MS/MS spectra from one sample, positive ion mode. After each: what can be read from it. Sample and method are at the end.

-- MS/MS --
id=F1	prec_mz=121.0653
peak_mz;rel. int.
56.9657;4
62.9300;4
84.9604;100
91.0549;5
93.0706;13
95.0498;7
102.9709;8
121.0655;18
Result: Composition C8H9O+; not identified further. This scan alone may not settle the call. Some main peaks are unassigned, so the spectrum may be mixed. Observed at 8.7 min.

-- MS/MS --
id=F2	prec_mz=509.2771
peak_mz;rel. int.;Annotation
84.0815;24;C5H10N+
86.0971;9;C5H12N+
98.0970;41;C6H12N+
100.0763;18;C5H10NO+
101.0715;9;C4H9N2O+
110.0718;19;C5H8N3+
116.0710;33;C5H10NO2+
129.1026;10;C6H13N2O+
129.1390;21;C7H17N2+
136.0760;71;C8H10NO+
155.1182;33;C8H15N2O+
169.1339;54;C9H17N2O+
171.1494;11;C9H19N2O+
201.0699;10;C16H9+
212.1762;11;C11H22N3O+
213.1238;21;C10H17N2O3+
214.1918;65;C11H24N3O+
229.2026;100;C11H25N4O+
263.1145;17;C12H15N4O3+
281.1252;9;C12H17N4O4+
435.1914;13;C25H27N2O5+ (C3H10N2 lost)
509.2781;90;precursor
Result: Likely formula C28H36N4O5 ([M+H]+, ion C28H37N4O5+). This scan alone may not settle the call. Observed at 8.7 min.

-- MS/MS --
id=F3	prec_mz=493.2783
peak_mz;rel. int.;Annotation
70.0660;15;C4H8N+
72.0816;7;C4H10N+
84.0815;8;C5H10N+
86.0971;9;C5H12N+
110.0717;10;C5H8N3+
116.0710;13;C5H10NO2+
120.0812;4;C8H10N+
130.0866;5;C6H12NO2+
178.0614;16;C8H8N3O2+
193.1089;19;
204.0768;5;
219.1247;5;
221.1036;100;
222.0877;26;C10H12N3O3+
229.1550;5;C11H21N2O3+
237.1351;17;
265.1300;93;C12H17N4O3+
307.1296;5;C15H19N2O5+ (C8H18N4O lost)
334.1880;14;C16H24N5O3+ (C7H13NO3 lost)
350.2192;7;C17H28N5O3+ (C6H9NO3 lost)
378.2144;16;C18H28N5O4+ (C5H9NO2 lost)
493.2777;6;precursor
Result: Likely formula C23H36N6O6 ([M+H]+, ion C23H37N6O6+). Observed at 8.8 min.

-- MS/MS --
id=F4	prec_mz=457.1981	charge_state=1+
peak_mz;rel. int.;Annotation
70.0660;100;C4H8N+
72.0816;88;C4H10N+
84.0451;17;C4H6NO+
84.0815;65;C5H10N+
86.0972;67;C5H12N+
110.0719;24;
114.0667;57;
116.0711;51;C5H10NO2+
122.0718;15;
129.1027;30;C6H13N2O+
130.0867;19;C6H12NO2+
150.0779;26;
156.0772;14;
159.0770;18;C6H11N2O3+
201.0552;58;C12H9O3+
207.0882;14;C8H15O6+
213.1238;18;C10H17N2O3+
256.0610;35;C14H10NO4+
298.1087;22;C17H16NO4+ (C7H13NO3 lost)
323.0922;85;C19H15O5+ (C5H14N2O2 lost)
422.1608;92;C24H24NO6+ (H2O + NH3 lost)
439.1873;47;C24H27N2O6+ (H2O lost)
Result: Likely formula C24H28N2O7 ([M+H]+, ion C24H29N2O7+). Observed at 8.8 min.
Chance of each structure for C24H28N2O7 [M+H]+: COc1cc(C2c3cc(O)c(OC)cc3C=C(C(=O)O)C2C(=O)NCCCCN)ccc1O (in silico), p=0.11; not listed, p=0.89

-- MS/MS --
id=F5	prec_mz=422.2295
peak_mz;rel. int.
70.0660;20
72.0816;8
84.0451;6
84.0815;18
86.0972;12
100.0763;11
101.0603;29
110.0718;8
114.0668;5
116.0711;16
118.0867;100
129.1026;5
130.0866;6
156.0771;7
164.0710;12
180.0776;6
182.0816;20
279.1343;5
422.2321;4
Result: Tentative formulas, best first: C21H32N3O6+ (score 0.32, explains 100%). Small ions: 156.0771 C6H10N3O2+, 118.0867 C5H12NO2+, 116.0711 C5H10NO2+, 101.0603 C5H9O2+, 100.0763 C5H10NO+, 86.0972 C5H12N+, 84.0815 C5H10N+, 84.0451 C4H6NO+, 72.0816 C4H10N+, 70.0660 C4H8N+. Often a marker: 84.0815 (lysine or pipecolate immonium), 70.0660 (proline immonium); isomers are possible. Observed at 8.7 min.

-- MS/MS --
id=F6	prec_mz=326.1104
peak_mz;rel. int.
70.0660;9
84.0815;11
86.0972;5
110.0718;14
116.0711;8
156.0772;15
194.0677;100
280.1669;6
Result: Tentative formulas, best first: C12H16N5O6+ (score 0.71, explains 87%). Top candidate: [M+H]+ of C12H15N5O6. If C12H16N5O6+: main product ions: 156.0772 C6H10N3O2+, 116.0711 C5H10NO2+, 110.0718 C5H8N3+, 86.0972 C5H12N+, 84.0815 C5H10N+, 70.0660 C4H8N+. Mass differences fit C5H8O4 to 194.0677. Observed at 8.7 min.

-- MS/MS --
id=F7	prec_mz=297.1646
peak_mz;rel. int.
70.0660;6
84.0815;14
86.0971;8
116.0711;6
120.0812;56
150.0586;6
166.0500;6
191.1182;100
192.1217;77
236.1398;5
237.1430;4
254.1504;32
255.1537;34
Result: Mass differences fit C2H2O to 255.1537. Small ions: 120.0812 C8H10N+, 116.0711 C5H10NO2+, 86.0971 C5H12N+, 84.0815 C5H10N+, 70.0660 C4H8N+. Often a marker: 120.0812 (phenylalanine immonium); isomers are possible. Observed at 8.7 min.

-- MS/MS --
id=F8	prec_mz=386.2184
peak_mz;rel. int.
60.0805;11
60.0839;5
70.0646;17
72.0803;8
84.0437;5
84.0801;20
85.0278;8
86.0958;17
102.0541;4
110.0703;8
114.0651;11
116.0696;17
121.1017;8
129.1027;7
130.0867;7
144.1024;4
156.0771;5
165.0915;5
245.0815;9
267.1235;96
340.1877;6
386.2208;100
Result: Small ions: 121.1017 C9H13+, 72.0803 C4H10N+, 70.0646 C4H8N+, 60.0805 C3H10N+. Often a marker: 70.0646 (proline immonium); isomers are possible. Observed at 8.7 min.

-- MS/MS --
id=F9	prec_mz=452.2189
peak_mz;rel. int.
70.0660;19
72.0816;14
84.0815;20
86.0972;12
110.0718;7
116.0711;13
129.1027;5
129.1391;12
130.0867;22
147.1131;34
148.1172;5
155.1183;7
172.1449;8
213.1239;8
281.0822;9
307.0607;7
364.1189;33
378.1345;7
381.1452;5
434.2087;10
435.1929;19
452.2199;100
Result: Tentative formulas, best first: C25H30N3O5+ (score 0.84, explains 97%). Top candidate: [M+H]+ of C25H29N3O5. If C25H30N3O5+: assigned ions: 435.1929 C25H27N2O5+, 434.2087 C25H28N3O4+, 381.1452 C21H21N2O5+, 378.1345 C22H20NO5+, 364.1189 C21H18NO5+, 307.0607 C18H11O5+, 281.0822 C17H13O4+, 213.1239 C10H17N2O3+, 172.1449 C8H18N3O+, 155.1183 C8H15N2O+, 147.1131 C6H15N2O2+, 130.0867 C6H12NO2+, 129.1391 C7H17N2+, 129.1027 C6H13N2O+, 116.0711 C5H10NO2+, 110.0718 C5H8N3+, 86.0972 C5H12N+, 84.0815 C5H10N+, 72.0816 C4H10N+, 70.0660 C4H8N+. Mass differences fit NH3 to 435.1929, H2O to 434.2087. Observed at 8.7 min.

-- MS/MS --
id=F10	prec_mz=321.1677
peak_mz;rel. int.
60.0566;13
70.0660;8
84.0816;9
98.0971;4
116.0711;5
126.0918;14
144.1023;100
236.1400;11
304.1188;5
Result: Best ion formula, uncertain: C16H26NaO5+. This ion alone may not settle the call. Some main peaks are unassigned, so the spectrum may be mixed. Observed at 8.7 min.

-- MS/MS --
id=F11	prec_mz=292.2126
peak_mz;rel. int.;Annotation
62.0610;10;C2H8NO+
70.0660;25;C4H8N+
72.0817;10;C4H10N+
84.0452;9;C4H6NO+
84.0815;40;C5H10N+
86.0972;15;C5H12N+
88.0400;16;C3H6NO2+
102.0556;5;C4H8NO2+ (C10H22O3 lost)
110.0718;11;
116.0711;19;C5H10NO2+ (C9H20O3 lost)
118.0868;19;C5H12NO2+ (C9H18O3 lost)
120.0812;6;C8H10N+ (C6H20O5 lost)
130.0504;5;C5H8NO3+ (C9H22O2 lost)
130.0867;10;C6H12NO2+ (C8H18O3 lost)
156.0773;7;
195.1386;15;C12H19O2+ (C2H11NO3 lost)
220.1337;7;
238.1440;5;
256.1915;16;C14H26NO3+ (2 H2O lost)
274.2021;82;C14H28NO4+ (H2O lost)
275.1400;37;
292.2120;100;precursor
Result: Likely formula C14H29NO5 ([M+H]+, ion C14H30NO5+). Observed at 8.7 min.

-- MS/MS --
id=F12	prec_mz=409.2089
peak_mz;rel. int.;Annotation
70.0660;29;C4H8N+
72.0816;15;C4H10N+
84.0815;27;C5H10N+
86.0971;75;C5H12N+
110.0718;11;C5H8N3+
114.0667;6;C4H8N3O+
116.0711;18;C5H10NO2+
120.0813;17;C8H10N+
129.1028;7;C6H13N2O+
130.0867;9;C6H12NO2+
136.0761;12;C8H10NO+
155.1183;14;C8H15N2O+
156.0771;19;C6H10N3O2+
182.0815;8;C9H12NO3+
183.1134;23;C9H15N2O2+
200.1399;100;C9H18N3O2+
213.1239;6;C10H17N2O3+ (C9H12N2O3 lost)
215.1396;10;C10H19N2O3+ (C9H10N2O3 lost)
228.1366;6;
233.1653;9;C14H21N2O+ (C5H8N2O5 lost)
234.1686;6;
312.1927;11;C15H26N3O4+ (C4H3NO2 lost)
Result: Tentatively Asn-Ile-Tyr, CCC(C)C(NC(=O)C(N)CC(N)=O)C(=O)NC(Cc1ccc(O)cc1)C(=O)O or a related isomer (C19H28N4O6, [M+H]+). Class: Polypeptides. Observed at 8.8 min.
Chance of each structure for C19H28N4O6 [M+H]+: Asn-Ile-Tyr, CCC(C)C(NC(=O)C(N)CC(N)=O)C(=O)NC(Cc1ccc(O)cc1)C(=O)O, p=0.14; Asn-Leu-Tyr, CC(C)CC(NC(=O)C(N)CC(N)=O)C(=O)NC(Cc1ccc(O)cc1)C(=O)O, p=0.04; Ile-Asn-Tyr, CCC(C)C(N)C(=O)NC(CC(N)=O)C(=O)NC(Cc1ccc(O)cc1)C(=O)O, p=0.04; not listed, p=0.78

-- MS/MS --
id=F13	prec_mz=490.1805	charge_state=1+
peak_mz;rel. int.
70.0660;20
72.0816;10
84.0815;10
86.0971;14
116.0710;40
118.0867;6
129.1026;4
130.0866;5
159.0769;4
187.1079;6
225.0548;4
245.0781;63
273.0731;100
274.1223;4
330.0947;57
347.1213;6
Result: Small ions: 118.0867 C5H12NO2+, 116.0710 C5H10NO2+, 86.0971 C5H12N+, 84.0815 C5H10N+, 72.0816 C4H10N+, 70.0660 C4H8N+. Often a marker: 70.0660 (proline immonium); isomers are possible. Observed at 8.7 min.

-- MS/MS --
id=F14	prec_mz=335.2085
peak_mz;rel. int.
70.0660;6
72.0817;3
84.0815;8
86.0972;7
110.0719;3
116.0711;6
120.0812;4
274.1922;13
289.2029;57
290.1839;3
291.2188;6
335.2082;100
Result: Tentative formulas, best first: C17H27N4O3+ (score 0.78, explains 89%). Top candidate: [M+H]+ of C17H26N4O3. If C17H27N4O3+: assigned ions: 291.2188 C16H27N4O+, 289.2029 C16H25N4O+, 274.1922 C16H24N3O+, 120.0812 C8H10N+, 116.0711 C5H10NO2+, 110.0719 C5H8N3+, 86.0972 C5H12N+, 84.0815 C5H10N+, 72.0817 C4H10N+, 70.0660 C4H8N+. Mass differences fit CO2 to 291.2188, CH2O2 to 289.2029. Observed at 8.8 min.

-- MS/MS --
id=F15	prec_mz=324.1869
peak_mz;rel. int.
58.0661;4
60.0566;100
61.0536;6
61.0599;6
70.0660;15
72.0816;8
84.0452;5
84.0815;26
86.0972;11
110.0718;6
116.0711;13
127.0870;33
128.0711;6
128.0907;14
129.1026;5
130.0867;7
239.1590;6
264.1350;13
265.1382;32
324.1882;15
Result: Small ions: 116.0711 C5H10NO2+, 86.0972 C5H12N+, 84.0815 C5H10N+, 72.0816 C4H10N+, 70.0660 C4H8N+. Often a marker: 84.0815 (lysine or pipecolate immonium), 70.0660 (proline immonium); isomers are possible. Observed at 8.7 min.

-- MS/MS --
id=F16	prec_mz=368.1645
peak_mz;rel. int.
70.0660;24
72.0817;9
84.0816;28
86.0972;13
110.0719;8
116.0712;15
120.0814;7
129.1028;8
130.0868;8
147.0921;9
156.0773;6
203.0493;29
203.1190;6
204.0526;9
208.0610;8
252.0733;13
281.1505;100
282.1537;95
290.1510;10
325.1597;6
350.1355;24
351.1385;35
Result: Tentative formulas, best first: C17H26N3O4S+ (score 0.84, explains 91%). If C17H26N3O4S+: assigned ions: 351.1385 C17H23N2O4S+, 325.1597 C16H25N2O3S+, 290.1510 C15H20N3O3+, 282.1537 C15H24NO2S+, 281.1505 C14H21N2O4+, 208.0610 C10H10NO4+, 203.1190 C12H15N2O+, 203.0493 C7H11N2O3S+, 156.0773 C6H10N3O2+, 147.0921 C9H11N2+, 130.0868 C6H12NO2+, 129.1028 C6H13N2O+, 120.0814 C8H10N+, 116.0712 C5H10NO2+, 110.0719 C5H8N3+, 86.0972 C5H12N+, 84.0816 C5H10N+, 72.0817 C4H10N+, 70.0660 C4H8N+. Mass differences fit NH3 to 351.1385. Observed at 8.7 min.

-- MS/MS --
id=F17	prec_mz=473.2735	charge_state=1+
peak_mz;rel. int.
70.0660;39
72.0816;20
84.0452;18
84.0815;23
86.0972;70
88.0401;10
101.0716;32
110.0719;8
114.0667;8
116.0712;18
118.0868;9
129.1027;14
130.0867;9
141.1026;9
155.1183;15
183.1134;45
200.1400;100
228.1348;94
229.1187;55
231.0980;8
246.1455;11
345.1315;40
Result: Small ions: 118.0868 C5H12NO2+, 116.0712 C5H10NO2+, 114.0667 C4H8N3O+, 101.0716 C4H9N2O+, 88.0401 C3H6NO2+, 86.0972 C5H12N+, 84.0815 C5H10N+, 84.0452 C4H6NO+, 72.0816 C4H10N+, 70.0660 C4H8N+. Often a marker: 86.0972 (leucine or isoleucine immonium), 84.0815 (lysine or pipecolate immonium), 84.0452 (glutamate or glutamine fragment); isomers are possible. Observed at 8.8 min.

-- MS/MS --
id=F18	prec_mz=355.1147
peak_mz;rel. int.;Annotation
69.0343;12;C4H5O+
70.0660;5;C4H8N+
71.0500;10;C4H7O+
74.0608;12;C3H8NO+
81.0342;24;C5H5O+
84.0815;7;C5H10N+
99.0446;17;C5H7O2+
116.0710;5;C5H10NO2+
117.0551;5;C5H9O3+
132.0659;12;C5H10NO3+
136.0621;33;C4H10NO4+
162.0413;33;C5H8NO5+ (C10H11NO3 lost)
176.0922;12;C7H14NO4+ (C8H5NO4 lost)
194.1028;27;
221.0559;100;C10H9N2O4+ (C5H10O4 lost)
245.0811;8;C14H13O4+ (CH6N2O4 lost)
319.0930;5;C15H15N2O6+ (2 H2O lost)
337.1037;38;C15H17N2O7+ (H2O lost)
Result: Likely formula C15H18N2O8 ([M+H]+, ion C15H19N2O8+). This scan alone may not settle the call. Observed at 8.7 min.

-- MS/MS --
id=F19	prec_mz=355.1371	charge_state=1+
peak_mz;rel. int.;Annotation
69.0344;15;C4H5O+
70.0660;38;C4H8N+
72.0817;17;C4H10N+
74.0609;23;C3H8NO+
81.0343;27;C5H5O+
84.0815;55;C5H10N+
86.0972;18;C5H12N+
99.0447;17;C5H7O2+
110.0719;16;C5H8N3+
114.0668;13;C4H8N3O+
116.0711;35;C5H10NO2+
130.0867;15;C6H12NO2+
132.0660;17;C5H10NO3+
136.0622;59;C5H6N5+
162.0415;56;
176.0925;16;C7H14NO4+ (C6H5N5O2 lost)
194.1031;16;C7H16NO5+ (C6H3N5O lost)
203.0708;20;
221.0564;100;C10H9N2O4+ (C3H10N4O2 lost)
245.0814;79;C12H11N3O3+•
263.0919;18;C12H13N3O4+•
337.1042;20;C13H15N5O6+•
Result: Likely formula C13H18N6O6 ([M+H]+, ion C13H19N6O6+). This scan alone may not settle the call. Observed at 8.7 min.

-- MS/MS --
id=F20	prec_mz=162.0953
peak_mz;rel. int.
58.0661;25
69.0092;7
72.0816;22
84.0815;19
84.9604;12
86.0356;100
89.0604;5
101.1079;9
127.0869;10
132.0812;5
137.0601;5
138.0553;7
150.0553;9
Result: Small ions: 101.1079 C5H13N2+, 84.0815 C5H10N+, 72.0816 C4H10N+, 58.0661 C3H8N+. Often a marker: 84.0815 (lysine or pipecolate immonium); isomers are possible. Observed at 8.8 min.

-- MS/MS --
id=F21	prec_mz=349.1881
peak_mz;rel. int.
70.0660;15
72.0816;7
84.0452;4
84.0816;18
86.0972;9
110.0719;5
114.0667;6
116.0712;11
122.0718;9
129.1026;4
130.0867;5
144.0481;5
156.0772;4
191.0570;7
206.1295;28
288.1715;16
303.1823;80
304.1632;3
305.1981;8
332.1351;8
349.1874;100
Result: Tentative formulas, best first: C17H25N4O4+ (score 0.67, explains 89%). Top candidate: [M+H]+ of C17H24N4O4. If C17H25N4O4+: fragments: 305.1981 C16H25N4O2+, 303.1823 C16H23N4O2+, 288.1715 C16H22N3O2+, 206.1295 C11H16N3O+, 191.0570 C8H7N4O2+, 156.0772 C6H10N3O2+, 130.0867 C6H12NO2+, 129.1026 C6H13N2O+, 122.0718 C6H8N3+, 116.0712 C5H10NO2+, 114.0667 C4H8N3O+, 110.0719 C5H8N3+, 86.0972 C5H12N+, 84.0816 C5H10N+, 84.0452 C4H6NO+, 72.0816 C4H10N+, 70.0660 C4H8N+. Mass differences fit CH2O2 to 303.1823. Observed at 8.7 min.

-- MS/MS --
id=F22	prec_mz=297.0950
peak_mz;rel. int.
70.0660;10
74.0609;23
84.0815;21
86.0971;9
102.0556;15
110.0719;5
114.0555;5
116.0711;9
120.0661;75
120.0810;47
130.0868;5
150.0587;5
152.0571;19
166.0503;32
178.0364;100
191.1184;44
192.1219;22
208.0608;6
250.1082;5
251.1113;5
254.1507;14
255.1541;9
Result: Small ions: 130.0868 C6H12NO2+, 120.0810 C8H10N+, 120.0661 C4H10NO3+, 116.0711 C5H10NO2+, 114.0555 C5H8NO2+, 102.0556 C4H8NO2+, 86.0971 C5H12N+, 84.0815 C5H10N+, 74.0609 C3H8NO+, 70.0660 C4H8N+. Often a marker: 120.0810 (phenylalanine immonium), 84.0815 (lysine or pipecolate immonium); isomers are possible. Observed at 8.7 min.

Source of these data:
Organism: Mus musculus
Instrument: Q-Exactive
Study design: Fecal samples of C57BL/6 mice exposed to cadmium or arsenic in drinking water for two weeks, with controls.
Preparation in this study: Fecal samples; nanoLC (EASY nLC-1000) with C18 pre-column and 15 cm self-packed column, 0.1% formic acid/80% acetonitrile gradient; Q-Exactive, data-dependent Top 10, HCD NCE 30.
Sample metadata: material: feces; strain: C57BL/6; medium: drinking water; time: 2 weeks exposure; method: nanoLC Q-Exactive positive DDA
Dataset: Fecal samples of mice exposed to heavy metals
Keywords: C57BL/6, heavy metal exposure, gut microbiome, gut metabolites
